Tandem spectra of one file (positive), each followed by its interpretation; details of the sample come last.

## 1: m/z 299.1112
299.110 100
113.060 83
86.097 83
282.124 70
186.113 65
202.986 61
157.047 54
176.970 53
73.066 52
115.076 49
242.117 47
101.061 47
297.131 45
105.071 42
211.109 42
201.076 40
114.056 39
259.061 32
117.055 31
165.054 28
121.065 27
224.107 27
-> Fragments with one fitting formula: 117.055 C5H9O3+, 114.056 C5H8NO2+, 105.071 C8H9+, 101.061 C5H9O2+, 86.097 C5H12N+, 73.066 C4H9O+. Commonly read as 86.097 (leucine or isoleucine immonium), though other structures fit. Retention 217 s.

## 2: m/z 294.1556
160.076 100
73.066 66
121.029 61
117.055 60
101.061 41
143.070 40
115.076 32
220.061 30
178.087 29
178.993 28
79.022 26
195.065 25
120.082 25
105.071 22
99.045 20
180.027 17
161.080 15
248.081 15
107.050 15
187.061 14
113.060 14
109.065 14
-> Fragments with one fitting formula: 117.055 C5H9O3+, 101.061 C5H9O2+, 99.045 C5H7O2+, 73.066 C4H9O+. Retention 220 s.

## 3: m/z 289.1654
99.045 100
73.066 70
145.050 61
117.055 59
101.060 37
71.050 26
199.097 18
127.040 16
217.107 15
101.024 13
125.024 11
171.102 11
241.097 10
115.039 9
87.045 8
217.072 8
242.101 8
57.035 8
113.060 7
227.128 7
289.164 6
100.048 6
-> Tentative composition C14H25O6+. Retention 220 s.
Fragment ions: m/z 289.164 C14H25O6+ (precursor) | m/z 227.128 C12H19O4+ (loss of C2H6O2) | m/z 217.107 C10H17O5+ (loss of C4H8O) | m/z 217.072 C9H13O6+ (loss of C5H12) | m/z 199.097 C10H15O4+ (loss of C4H10O2) | m/z 171.102 C9H15O3+ | m/z 145.050 C6H9O4+ | m/z 127.040 C6H7O3+ | m/z 125.024 C6H5O3+ | m/z 117.055 C5H9O3+ | m/z 115.039 C5H7O3+ | m/z 113.060 C6H9O2+ | m/z 101.060 C5H9O2+ | m/z 101.024 C4H5O3+ | m/z 99.045 C5H7O2+ | m/z 87.045 C4H7O2+ | m/z 73.066 C4H9O+ | m/z 71.050 C4H7O+ | m/z 57.035 C3H5O+

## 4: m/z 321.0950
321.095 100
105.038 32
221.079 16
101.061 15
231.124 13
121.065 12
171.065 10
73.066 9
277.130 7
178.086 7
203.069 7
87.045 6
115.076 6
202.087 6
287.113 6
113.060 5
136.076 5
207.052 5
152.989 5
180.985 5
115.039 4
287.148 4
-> Tentative composition C14H18NaO7+. This ion alone may not settle the call. Retention 220 s.

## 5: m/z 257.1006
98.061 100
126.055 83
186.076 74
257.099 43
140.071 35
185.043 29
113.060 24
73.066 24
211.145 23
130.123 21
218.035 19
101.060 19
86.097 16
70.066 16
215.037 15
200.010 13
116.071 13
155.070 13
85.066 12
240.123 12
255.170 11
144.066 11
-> Fragments with one fitting formula: 116.071 C5H10NO2+, 113.060 C6H9O2+, 101.060 C5H9O2+, 98.061 C5H8NO+, 86.097 C5H12N+, 85.066 C5H9O+, 73.066 C4H9O+, 70.066 C4H8N+. Commonly read as 86.097 (leucine or isoleucine immonium), 70.066 (proline immonium), though other structures fit. Retention 220 s.

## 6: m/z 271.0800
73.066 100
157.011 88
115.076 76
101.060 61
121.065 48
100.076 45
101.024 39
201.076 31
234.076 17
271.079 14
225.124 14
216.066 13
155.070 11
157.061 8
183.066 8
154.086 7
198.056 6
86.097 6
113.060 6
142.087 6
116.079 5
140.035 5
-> Fragments with one fitting formula: 140.035 C6H6NO3+, 101.060 C5H9O2+, 101.024 C4H5O3+, 100.076 C5H10NO+, 73.066 C4H9O+. Retention 222 s.

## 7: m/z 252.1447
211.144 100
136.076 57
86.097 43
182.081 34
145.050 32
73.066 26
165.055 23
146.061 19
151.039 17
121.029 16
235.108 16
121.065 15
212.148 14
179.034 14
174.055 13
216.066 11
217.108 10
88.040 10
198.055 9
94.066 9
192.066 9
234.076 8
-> Tentative composition C10H22NO6+. This spectrum alone may not be enough to confirm it. Some main peaks are unassigned, so the spectrum may be mixed. Retention 222 s.

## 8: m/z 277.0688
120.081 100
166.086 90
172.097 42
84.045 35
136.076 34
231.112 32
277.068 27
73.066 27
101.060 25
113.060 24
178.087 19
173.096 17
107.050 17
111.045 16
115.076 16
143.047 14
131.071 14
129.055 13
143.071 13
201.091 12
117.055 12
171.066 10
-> Fragments with one fitting formula: 117.055 C5H9O3+, 107.050 C7H7O+, 101.060 C5H9O2+, 84.045 C4H6NO+, 73.066 C4H9O+. Commonly read as 84.045 (glutamate or glutamine fragment), though other structures fit. Retention 223 s.

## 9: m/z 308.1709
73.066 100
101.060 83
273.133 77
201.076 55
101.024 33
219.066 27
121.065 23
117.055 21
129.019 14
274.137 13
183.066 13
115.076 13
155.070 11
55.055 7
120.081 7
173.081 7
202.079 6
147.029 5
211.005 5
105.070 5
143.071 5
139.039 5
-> Tentative composition C13H26NO7+. Retention 223 s.
Fragment ions: m/z 273.133 C13H21O6+ (loss of H2O + NH3) | m/z 173.081 C8H13O4+ | m/z 155.070 C8H11O3+ | m/z 147.029 C5H7O5+ | m/z 143.071 C7H11O3+ | m/z 139.039 C7H7O3+ | m/z 129.019 C5H5O4+ | m/z 121.065 C8H9O+ | m/z 117.055 C5H9O3+ | m/z 115.076 C6H11O2+ | m/z 105.070 C8H9+ | m/z 101.060 C5H9O2+ | m/z 101.024 C4H5O3+ | m/z 73.066 C4H9O+ | m/z 55.055 C4H7+

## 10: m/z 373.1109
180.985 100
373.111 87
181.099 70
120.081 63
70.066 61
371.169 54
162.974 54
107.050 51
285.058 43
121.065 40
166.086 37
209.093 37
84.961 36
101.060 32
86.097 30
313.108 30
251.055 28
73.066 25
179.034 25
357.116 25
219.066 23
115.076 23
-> Fragments with one fitting formula: 120.081 C8H10N+, 115.076 C6H11O2+, 107.050 C7H7O+, 101.060 C5H9O2+, 86.097 C5H12N+, 73.066 C4H9O+, 70.066 C4H8N+. Commonly read as 120.081 (phenylalanine immonium), 86.097 (leucine or isoleucine immonium), 70.066 (proline immonium), though other structures fit. Retention 223 s.

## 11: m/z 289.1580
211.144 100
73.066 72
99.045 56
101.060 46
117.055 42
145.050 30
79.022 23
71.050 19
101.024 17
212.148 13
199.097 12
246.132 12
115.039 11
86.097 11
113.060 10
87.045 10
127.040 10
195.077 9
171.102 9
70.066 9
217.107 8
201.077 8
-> Candidate ion formulas, none certain: C13H25N2O3S+, score 0.56. Top candidate: [M+H]+ of C13H24N2O3S. Assuming C13H25N2O3S+: fragments: 211.144 C11H19N2O2+, 171.102 C9H15O3+, 127.040 C6H7O3+, 117.055 C5H9O3+, 115.039 C5H7O3+, 113.060 C6H9O2+, 101.060 C5H9O2+, 101.024 C4H5O3+, 99.045 C5H7O2+, 87.045 C4H7O2+, 86.097 C5H12N+, 79.022 C2H7OS+, 73.066 C4H9O+, 71.050 C4H7O+, 70.066 C4H8N+. Retention 224 s.

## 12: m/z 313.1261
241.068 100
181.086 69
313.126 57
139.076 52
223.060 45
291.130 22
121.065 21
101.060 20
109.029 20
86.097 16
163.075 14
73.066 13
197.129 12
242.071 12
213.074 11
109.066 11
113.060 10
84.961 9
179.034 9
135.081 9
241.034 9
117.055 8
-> Fragments with one fitting formula: 135.081 C9H11O+, 117.055 C5H9O3+, 113.060 C6H9O2+, 109.066 C7H9O+, 101.060 C5H9O2+, 86.097 C5H12N+, 73.066 C4H9O+. Commonly read as 86.097 (leucine or isoleucine immonium), though other structures fit. Retention 225 s.

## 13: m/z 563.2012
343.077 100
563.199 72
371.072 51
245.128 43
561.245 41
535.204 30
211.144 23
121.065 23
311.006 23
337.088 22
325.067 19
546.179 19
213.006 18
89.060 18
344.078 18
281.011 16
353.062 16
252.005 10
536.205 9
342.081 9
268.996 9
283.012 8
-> Mass differences fit NH3 to 546.179. Fragments with one fitting formula: 89.060 C4H9O2+. Commonly read as 89.060 (polyethylene glycol unit), though other structures fit. Retention 225 s.

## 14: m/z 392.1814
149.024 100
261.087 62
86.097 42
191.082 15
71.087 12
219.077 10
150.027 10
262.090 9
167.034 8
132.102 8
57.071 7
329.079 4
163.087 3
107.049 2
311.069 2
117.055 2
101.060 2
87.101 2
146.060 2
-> Ion C19H26N3O6+, likely [M+H]+ of C19H25N3O6; structure open. Retention 225 s.
Fragment ions: m/z 261.087 C13H13N2O4+ | m/z 219.077 C11H11N2O3+ | m/z 191.082 C10H11N2O2+ | m/z 167.034 C8H7O4+ | m/z 149.024 C8H5O3+ | m/z 132.102 C6H14NO2+ | m/z 86.097 C5H12N+ | m/z 71.087 C5H11+ | m/z 57.071 C4H9+

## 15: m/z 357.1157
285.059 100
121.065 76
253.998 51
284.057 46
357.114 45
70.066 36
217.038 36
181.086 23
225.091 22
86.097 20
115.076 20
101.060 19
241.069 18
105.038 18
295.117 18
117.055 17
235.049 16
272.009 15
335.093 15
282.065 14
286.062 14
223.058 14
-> Reads as metal adduct ion. Retention 226 s.

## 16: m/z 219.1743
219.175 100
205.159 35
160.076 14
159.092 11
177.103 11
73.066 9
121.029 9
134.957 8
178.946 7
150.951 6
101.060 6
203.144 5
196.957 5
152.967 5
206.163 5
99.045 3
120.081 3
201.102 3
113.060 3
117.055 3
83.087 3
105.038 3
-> Tentative composition C15H23O+. A better scan would help confirm this. Retention 226 s.

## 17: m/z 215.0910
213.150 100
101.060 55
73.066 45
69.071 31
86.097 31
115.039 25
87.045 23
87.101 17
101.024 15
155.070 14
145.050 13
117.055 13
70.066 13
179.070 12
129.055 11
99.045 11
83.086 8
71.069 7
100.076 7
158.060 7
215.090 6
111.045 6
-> Mass differences fit 2 H2O to 179.070, C2H4O2 to 155.070. Fragments with one fitting formula: 117.055 C5H9O3+, 115.039 C5H7O3+, 111.045 C6H7O2+, 101.060 C5H9O2+, 101.024 C4H5O3+, 99.045 C5H7O2+, 87.045 C4H7O2+, 83.086 C6H11+, 73.066 C4H9O+, 70.066 C4H8N+, 69.071 C5H9+. Retention 226 s.

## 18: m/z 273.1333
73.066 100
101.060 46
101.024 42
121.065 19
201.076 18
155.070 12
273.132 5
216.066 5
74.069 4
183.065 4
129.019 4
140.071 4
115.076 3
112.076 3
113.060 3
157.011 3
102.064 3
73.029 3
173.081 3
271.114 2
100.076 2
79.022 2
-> Candidate ion formulas, none certain: C13H21O6+, score 0.78. Top candidate: [M+H]+ of C13H20O6. Assuming C13H21O6+: fragments: 201.076 C9H13O5+, 183.065 C9H11O4+, 155.070 C8H11O3+, 121.065 C8H9O+, 101.060 C5H9O2+, 101.024 C4H5O3+, 73.066 C4H9O+. Retention 228 s.

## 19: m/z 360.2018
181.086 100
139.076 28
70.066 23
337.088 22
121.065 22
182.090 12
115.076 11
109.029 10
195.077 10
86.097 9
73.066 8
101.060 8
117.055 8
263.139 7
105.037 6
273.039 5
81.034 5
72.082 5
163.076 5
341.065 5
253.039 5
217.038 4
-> Candidate ion formulas, none certain: C17H30NO7+, score 0.56. Assuming C17H30NO7+: main product ions: 181.086 C10H13O3+, 163.076 C10H11O2+, 139.076 C8H11O2+, 121.065 C8H9O+, 117.055 C5H9O3+, 115.076 C6H11O2+, 109.029 C6H5O2+, 101.060 C5H9O2+, 81.034 C5H5O+, 73.066 C4H9O+. Retention 228 s.

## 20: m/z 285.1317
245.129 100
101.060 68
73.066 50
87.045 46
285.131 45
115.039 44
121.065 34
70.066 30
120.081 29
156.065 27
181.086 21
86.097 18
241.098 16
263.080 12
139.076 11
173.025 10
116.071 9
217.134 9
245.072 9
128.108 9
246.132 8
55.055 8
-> Fragments with one fitting formula: 128.108 C7H14NO+, 120.081 C8H10N+, 116.071 C5H10NO2+, 115.039 C5H7O3+, 101.060 C5H9O2+, 87.045 C4H7O2+, 86.097 C5H12N+, 73.066 C4H9O+, 70.066 C4H8N+, 55.055 C4H7+. Commonly read as 120.081 (phenylalanine immonium), 86.097 (leucine or isoleucine immonium), 70.066 (proline immonium), though other structures fit. Retention 228 s.

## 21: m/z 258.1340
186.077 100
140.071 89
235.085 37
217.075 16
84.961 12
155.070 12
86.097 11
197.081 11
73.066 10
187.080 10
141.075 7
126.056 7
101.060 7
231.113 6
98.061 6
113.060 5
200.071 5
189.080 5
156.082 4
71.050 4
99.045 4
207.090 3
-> Tentative composition C12H20NO5+. Retention 228 s.
Fragment ions: m/z 197.081 C10H13O4+ (loss of C2H7NO) | m/z 186.077 C8H12NO4+ (loss of C4H8O) | m/z 156.082 C11H10N+ | m/z 155.070 C8H11O3+ | m/z 140.071 C7H10NO2+ | m/z 126.056 C6H8NO2+ | m/z 113.060 C6H9O2+ | m/z 101.060 C5H9O2+ | m/z 98.061 C5H8NO+ | m/z 86.097 C5H12N+ | m/z 73.066 C4H9O+

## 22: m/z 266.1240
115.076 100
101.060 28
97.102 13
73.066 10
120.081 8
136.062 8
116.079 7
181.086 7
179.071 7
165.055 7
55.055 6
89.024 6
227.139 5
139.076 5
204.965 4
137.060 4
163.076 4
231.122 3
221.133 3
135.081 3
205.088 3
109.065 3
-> Tentative composition C10H20NO7+. Retention 229 s.
Fragment ions: m/z 165.055 C9H9O3+ | m/z 139.076 C8H11O2+ | m/z 137.060 C8H9O2+ | m/z 115.076 C6H11O2+ | m/z 101.060 C5H9O2+ | m/z 97.102 C7H13+ | m/z 89.024 C3H5O3+ | m/z 73.066 C4H9O+ | m/z 55.055 C4H7+

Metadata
Species: Fusarium fujikuroi
Acquired on: Q Exactive
Run details: medium: low-nitrogen ICI medium (6 mM NH4NO3); treatment: unconditioned medium control; material: culture extract
Dataset: Fusarium
